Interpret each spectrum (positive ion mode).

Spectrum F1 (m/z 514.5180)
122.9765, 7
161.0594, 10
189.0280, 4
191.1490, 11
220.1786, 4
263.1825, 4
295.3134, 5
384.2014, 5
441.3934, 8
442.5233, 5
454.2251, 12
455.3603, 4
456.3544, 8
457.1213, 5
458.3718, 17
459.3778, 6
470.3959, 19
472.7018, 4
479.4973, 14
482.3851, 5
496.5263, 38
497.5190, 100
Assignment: Tentative composition C32H68NO3+. Elutes at 63.8 min.

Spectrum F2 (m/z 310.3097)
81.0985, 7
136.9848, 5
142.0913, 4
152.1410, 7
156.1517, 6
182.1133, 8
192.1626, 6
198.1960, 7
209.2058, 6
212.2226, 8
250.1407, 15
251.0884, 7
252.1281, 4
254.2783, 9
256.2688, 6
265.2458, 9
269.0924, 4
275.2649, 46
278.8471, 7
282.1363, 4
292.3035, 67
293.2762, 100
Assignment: Tentative composition C20H40NO+. Elutes at 63.8 min.

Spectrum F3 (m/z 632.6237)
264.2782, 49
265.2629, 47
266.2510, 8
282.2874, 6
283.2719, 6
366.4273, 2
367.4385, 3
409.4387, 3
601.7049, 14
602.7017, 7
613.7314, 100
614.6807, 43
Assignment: Tentative composition C42H80NO2+. The selected precursor is its M+2 isotope peak. Elutes at 63.8 min.

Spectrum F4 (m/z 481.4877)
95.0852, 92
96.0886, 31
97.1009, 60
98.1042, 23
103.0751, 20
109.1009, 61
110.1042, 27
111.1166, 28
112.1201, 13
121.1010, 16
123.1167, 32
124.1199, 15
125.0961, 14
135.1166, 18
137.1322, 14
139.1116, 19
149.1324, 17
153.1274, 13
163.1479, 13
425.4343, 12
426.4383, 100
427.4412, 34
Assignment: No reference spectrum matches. No confident formula. Low-mass fragments fit 163.1479 C12H19+, 153.1274 C10H17O+, 149.1324 C11H17+, 139.1116 C9H15O+, 137.1322 C10H17+, 135.1166 C10H15+, 125.0961 C8H13O+, 123.1167 C9H15+, 121.1010 C9H13+, 111.1166 C8H15+, 109.1009 C8H13+, 103.0751 C5H11O2+, 97.1009 C7H13+, 95.0852 C7H11+. Elutes at 63.8 min.

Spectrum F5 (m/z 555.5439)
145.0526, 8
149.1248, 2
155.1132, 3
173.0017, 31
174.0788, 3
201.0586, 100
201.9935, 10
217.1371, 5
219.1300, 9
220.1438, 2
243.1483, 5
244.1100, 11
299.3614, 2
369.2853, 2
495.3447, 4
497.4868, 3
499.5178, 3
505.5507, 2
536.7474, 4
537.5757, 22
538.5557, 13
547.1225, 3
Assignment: Tentative composition C34H71N2O3+. This scan alone may not settle the call. Elutes at 63.9 min.

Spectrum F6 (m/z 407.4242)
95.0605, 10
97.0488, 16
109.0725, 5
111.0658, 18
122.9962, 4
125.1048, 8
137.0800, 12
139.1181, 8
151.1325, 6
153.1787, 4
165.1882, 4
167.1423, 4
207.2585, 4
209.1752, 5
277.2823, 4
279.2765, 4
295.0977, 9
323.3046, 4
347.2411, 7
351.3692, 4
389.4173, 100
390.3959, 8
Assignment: Composition C28H55O+; not identified further. This scan alone may not settle the call. Elutes at 64.0 min.

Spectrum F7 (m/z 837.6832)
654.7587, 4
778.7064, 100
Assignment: Composition C47H95N2NaO6P+; not identified further. This scan alone may not settle the call. Elutes at 64.0 min.

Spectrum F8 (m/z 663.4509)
95.0852, 6 = C7H11+
97.1008, 3
109.1009, 4
121.1011, 2
135.1167, 2
439.2031, 16 = C26H32O4P+
495.2654, 100 = C30H40O4P+
551.3283, 59 = C34H48O4P+
607.3911, 15 = C38H56O4P+ (C4H8 lost)
645.6354, 3
Assignment: [M+H]+ of C42H63O4P; probably Tris(2,4-di-tert-butylphenyl)phosphate, CC(C)(C)c1ccc(OP(=O)(Oc2ccc(C(C)(C)C)cc2C(C)(C)C)Oc2ccc(C(C)(C)C)cc2C(C)(C)C)c(C(C)(C)C)c1 or a near isomer. Class: Organic phosphoric acids and derivatives. Confidence 0.75. Elutes at 64.0 min.
Chance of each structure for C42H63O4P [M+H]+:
Tris(2,4-di-tert-butylphenyl)phosphate, CC(C)(C)c1ccc(OP(=O)(Oc2ccc(C(C)(C)C)cc2C(C)(C)C)Oc2ccc(C(C)(C)C)cc2C(C)(C)C)c(C(C)(C)C)c1 40%
tris(3,5-ditert-butylphenyl) phosphate, CC(C)(C)c1cc(OP(=O)(Oc2cc(C(C)(C)C)cc(C(C)(C)C)c2)Oc2cc(C(C)(C)C)cc(C(C)(C)C)c2)cc(C(C)(C)C)c1 4%
none of these 56%

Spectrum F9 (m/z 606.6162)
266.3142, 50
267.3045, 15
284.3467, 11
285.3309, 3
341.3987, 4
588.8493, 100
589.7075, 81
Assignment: Composition C40H80NO2+; not identified further. This scan alone may not settle the call. Much of the strong signal is not assigned to this ion. Elutes at 64.1 min.

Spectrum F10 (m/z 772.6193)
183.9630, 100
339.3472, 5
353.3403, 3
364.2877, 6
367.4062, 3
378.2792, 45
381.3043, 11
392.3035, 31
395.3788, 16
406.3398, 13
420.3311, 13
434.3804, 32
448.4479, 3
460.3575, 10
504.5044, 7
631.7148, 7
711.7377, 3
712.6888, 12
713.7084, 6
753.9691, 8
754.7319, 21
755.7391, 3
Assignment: Tentative composition C44H87NO7P+. Elutes at 64.2 min.

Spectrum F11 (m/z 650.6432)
266.2845, 17 = C18H36N+
284.2948, 35 = C18H38NO+
302.3053, 8 = C18H40NO2+
349.3470, 2
366.3730, 3
614.6236, 7 = C42H80NO+ (2 H2O lost)
632.6343, 100 = C42H82NO2+ (H2O lost)
633.6428, 3
Assignment: Tentatively the lipid Cer 42:1;O2 (C42H83NO3, [M+H]+). Confidence 0.67. Elutes at 64.3 min.

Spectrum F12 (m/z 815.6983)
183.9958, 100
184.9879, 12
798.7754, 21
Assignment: Tentative composition C47H96N2O6P+. Elutes at 64.3 min.

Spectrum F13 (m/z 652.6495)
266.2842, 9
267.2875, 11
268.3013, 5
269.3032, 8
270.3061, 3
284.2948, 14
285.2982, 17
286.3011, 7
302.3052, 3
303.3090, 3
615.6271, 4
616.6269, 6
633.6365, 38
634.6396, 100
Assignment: Tentative composition C42H84NO3+. The selected precursor is its M+2 isotope peak. Elutes at 64.4 min.

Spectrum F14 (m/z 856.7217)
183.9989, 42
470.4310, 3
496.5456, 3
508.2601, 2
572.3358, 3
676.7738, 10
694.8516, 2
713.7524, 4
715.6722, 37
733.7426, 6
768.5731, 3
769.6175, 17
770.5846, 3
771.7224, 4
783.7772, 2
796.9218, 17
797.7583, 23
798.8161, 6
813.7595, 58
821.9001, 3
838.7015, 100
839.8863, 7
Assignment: Tentative composition C50H98NO9+. This scan alone may not settle the call. Elutes at 64.4 min.

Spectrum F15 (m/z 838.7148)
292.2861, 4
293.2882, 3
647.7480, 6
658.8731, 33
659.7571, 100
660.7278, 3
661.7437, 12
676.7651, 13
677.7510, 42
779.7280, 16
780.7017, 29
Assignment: Composition C50H96NO8+; not identified further. This scan alone may not settle the call. Much of the strong signal is not assigned to this ion. Elutes at 64.5 min.

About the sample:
Organism: Homo sapiens
Instrument: LTQ Orbitrap Velos
Time: 18 hours
Method: lipidomics, positive mode
Treatment: MERS-CoV delta4b mutant infection
Material: Calu-3 2B4 cells
Data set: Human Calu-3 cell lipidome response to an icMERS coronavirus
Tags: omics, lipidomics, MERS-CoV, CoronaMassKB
